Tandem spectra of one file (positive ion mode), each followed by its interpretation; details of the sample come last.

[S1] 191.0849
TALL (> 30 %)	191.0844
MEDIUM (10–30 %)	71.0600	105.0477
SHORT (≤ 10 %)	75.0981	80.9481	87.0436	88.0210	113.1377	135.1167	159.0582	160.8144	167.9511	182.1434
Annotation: Ion C7H15N2O2S+, likely [M+H]+ of C7H14N2O2S; structure open. RT = 0.6 min

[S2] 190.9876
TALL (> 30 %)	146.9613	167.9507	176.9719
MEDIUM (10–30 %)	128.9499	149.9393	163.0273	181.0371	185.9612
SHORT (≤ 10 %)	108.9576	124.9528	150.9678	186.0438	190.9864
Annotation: Likely inorganic or metal-containing ion. RT = 0.8 min

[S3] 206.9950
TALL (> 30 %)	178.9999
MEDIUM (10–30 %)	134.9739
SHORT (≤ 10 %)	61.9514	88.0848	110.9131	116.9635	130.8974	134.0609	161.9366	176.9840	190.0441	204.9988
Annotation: Ranked ion formulas (unconfirmed): C6H7O6S+ (score 0.71, explains 55%); C9H4ClN2O2+ (score 0.18, explains 48%). The first would be C6H6O6S as [M+H]+. Neutral losses: CO to 178.9999. RT = 0.9 min

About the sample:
Instrument: LTQ Orbitrap Elite
Run type: blank
Data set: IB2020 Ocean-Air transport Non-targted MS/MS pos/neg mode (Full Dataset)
